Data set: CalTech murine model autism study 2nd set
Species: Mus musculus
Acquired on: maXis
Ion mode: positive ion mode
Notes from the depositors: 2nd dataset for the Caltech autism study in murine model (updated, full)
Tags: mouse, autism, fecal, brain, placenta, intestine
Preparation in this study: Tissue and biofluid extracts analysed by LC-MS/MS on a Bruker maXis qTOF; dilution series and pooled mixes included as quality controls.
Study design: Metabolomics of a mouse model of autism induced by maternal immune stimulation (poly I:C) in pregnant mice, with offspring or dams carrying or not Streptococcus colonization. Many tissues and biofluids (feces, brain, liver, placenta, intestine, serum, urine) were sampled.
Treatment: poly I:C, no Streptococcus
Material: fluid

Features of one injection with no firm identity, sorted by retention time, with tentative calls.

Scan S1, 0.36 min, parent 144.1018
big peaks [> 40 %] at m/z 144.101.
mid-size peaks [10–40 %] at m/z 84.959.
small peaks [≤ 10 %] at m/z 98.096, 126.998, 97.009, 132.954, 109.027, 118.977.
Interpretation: Losses from the precursor: CH2O2 to 98.096.

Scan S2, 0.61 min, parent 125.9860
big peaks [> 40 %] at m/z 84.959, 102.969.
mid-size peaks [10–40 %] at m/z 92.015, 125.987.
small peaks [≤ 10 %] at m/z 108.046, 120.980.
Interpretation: Probably not a sample metabolite as such: calcium adduct ion, CaC3H4NO2+. Confidence 0.65.

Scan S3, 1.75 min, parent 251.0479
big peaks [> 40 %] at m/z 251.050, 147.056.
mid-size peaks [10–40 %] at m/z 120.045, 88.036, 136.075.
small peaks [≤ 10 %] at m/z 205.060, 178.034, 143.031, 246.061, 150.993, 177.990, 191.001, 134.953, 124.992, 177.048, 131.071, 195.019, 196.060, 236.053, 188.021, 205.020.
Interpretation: Losses from the precursor: C2H2O3 to 177.048. Candidate ion formulas, none certain: C11H11N2O3S+, score 0.14.

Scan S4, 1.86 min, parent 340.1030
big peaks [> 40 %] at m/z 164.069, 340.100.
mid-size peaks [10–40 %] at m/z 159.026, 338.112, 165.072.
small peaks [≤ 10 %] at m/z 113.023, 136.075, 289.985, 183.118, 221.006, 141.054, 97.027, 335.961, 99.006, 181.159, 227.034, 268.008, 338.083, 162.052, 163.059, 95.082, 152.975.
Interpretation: Best ion formula, uncertain: C15H18NO8+. Confidence 0.80.
Annotated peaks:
  340.100 = precursor
  268.008 = C10H6NO8+ (loss of C5H12)
  227.034 = C13H7O4+ (loss of C2H11NO4)
  141.054 = C7H9O3+ (loss of C8H9NO5)
  136.075 = C8H10NO+
  113.023 = C5H5O3+

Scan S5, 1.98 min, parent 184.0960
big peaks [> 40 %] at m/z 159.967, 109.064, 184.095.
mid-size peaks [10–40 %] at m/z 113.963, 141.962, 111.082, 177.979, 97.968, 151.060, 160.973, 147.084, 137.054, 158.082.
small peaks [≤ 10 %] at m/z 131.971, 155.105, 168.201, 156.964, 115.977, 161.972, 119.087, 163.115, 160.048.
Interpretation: Ion formula C9H14NO3+; adduct and structure open. This scan alone may not settle the call. Much of the strong signal is not assigned to this ion.

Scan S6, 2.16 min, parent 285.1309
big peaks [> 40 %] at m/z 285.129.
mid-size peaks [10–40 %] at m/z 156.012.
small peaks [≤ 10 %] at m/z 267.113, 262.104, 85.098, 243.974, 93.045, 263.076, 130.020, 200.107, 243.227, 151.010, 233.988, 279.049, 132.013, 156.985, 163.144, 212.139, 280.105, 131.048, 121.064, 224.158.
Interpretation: Best ion formula, uncertain: C12H22NaO6+. This ion alone may not settle the call.

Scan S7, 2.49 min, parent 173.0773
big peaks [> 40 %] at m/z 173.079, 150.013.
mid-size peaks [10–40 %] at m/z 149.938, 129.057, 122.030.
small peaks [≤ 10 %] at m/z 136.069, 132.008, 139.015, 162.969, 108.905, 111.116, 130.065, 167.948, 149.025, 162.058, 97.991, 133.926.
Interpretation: Unknown.

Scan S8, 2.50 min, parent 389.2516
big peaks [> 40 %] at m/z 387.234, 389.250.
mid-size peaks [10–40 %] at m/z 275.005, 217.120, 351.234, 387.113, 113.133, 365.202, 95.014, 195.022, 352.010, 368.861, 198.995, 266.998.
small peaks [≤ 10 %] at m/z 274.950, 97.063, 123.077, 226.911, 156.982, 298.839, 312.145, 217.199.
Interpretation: No annotation.

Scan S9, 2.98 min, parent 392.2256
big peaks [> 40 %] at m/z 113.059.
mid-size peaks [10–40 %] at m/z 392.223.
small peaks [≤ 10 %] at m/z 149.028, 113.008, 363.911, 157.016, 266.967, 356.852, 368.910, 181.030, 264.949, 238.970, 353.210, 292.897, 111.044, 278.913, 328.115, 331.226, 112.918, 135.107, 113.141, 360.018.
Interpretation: Candidate ion formulas, none certain: C22H34NO3S+, score 0.26.

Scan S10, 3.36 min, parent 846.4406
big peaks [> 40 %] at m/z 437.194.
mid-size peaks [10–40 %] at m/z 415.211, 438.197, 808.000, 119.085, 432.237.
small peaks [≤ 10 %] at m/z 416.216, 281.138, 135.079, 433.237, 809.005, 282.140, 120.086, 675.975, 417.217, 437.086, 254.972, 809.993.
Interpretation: Best ion formula, uncertain: C48H64NO12+. This ion alone may not settle the call. Confidence 0.53.
Annotated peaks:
  432.237 = C24H34NO6+
  415.211 = C24H31O6+
  281.138 = C15H21O5+
  119.085 = C9H11+

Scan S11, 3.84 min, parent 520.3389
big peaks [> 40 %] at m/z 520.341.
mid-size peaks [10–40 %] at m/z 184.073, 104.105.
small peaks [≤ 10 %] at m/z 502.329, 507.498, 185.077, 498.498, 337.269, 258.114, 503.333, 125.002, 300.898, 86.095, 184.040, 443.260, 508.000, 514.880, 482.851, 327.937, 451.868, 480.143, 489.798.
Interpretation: Tentatively the lipid LPC 18:2 (C26H50NO7P, [M+H]+). This scan alone may not settle the call. Confidence 0.54.
Annotated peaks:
  520.341 = precursor
  502.329 = C26H49NO6P+ (loss of H2O)
  258.114 = C15H16NO3+
  184.073 = C5H15NO4P+

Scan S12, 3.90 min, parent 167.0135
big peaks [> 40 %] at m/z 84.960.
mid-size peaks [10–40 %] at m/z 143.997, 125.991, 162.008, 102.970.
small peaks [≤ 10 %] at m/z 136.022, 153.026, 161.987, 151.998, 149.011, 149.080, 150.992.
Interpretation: Likely inorganic or metal-containing ion. Confidence 0.80.

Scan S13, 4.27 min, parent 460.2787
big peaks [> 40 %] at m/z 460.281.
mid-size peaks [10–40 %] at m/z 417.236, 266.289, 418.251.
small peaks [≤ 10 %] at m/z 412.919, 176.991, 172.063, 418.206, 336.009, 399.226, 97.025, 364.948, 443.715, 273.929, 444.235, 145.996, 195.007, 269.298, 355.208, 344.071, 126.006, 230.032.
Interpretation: Best ion formula, uncertain: C21H44NNaO6P+. This scan alone may not settle the call.

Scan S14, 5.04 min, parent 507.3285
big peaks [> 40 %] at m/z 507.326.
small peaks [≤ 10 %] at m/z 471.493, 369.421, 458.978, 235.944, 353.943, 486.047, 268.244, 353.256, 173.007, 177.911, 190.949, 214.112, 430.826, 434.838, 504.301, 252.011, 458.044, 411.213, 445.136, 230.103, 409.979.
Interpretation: Best ion formula, uncertain: C27H48NaO7+. This ion alone may not settle the call.

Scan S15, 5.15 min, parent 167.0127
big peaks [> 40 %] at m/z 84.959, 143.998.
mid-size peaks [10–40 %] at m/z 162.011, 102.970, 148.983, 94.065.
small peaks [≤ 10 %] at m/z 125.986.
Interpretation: Likely inorganic or metal-containing ion. Confidence 0.80.

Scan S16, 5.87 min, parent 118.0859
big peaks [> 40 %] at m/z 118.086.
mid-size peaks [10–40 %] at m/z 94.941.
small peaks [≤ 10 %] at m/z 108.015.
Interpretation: Best ion formula, uncertain: C5H12NO2+.

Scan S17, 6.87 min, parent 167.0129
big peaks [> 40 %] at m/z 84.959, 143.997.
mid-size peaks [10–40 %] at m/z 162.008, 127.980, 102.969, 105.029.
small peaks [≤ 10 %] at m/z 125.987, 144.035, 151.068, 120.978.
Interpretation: Likely inorganic or metal-containing ion. Confidence 0.80.

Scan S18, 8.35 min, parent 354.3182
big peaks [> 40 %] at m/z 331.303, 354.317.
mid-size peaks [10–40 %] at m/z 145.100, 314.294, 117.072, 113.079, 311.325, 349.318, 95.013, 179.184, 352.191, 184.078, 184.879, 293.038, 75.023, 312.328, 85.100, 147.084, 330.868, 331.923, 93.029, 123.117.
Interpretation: Unassigned.

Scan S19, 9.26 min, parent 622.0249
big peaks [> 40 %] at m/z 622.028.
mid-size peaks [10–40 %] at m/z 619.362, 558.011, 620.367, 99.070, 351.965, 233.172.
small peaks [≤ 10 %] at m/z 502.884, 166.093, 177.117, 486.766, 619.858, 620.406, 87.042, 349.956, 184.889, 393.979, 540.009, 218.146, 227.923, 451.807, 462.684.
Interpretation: Losses from the precursor: CH2O2 + H2O to 558.011.

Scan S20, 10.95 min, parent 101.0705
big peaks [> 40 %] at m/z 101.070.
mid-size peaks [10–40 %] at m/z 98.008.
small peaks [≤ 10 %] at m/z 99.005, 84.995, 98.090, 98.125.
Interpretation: Best ion formula, uncertain: C4H9N2O+.

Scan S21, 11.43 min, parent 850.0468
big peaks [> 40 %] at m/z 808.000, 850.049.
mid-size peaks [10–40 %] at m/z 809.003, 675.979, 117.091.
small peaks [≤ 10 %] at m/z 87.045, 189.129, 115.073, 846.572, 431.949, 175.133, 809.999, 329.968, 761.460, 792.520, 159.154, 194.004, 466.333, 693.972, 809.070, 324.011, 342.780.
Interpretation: Losses from the precursor: C3H6 to 808.000.

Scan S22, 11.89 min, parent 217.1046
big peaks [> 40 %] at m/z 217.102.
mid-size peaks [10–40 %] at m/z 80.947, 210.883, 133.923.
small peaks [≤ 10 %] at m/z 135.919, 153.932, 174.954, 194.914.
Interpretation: Likely inorganic or metal-containing ion. This scan alone may not settle the call. Confidence 0.67.
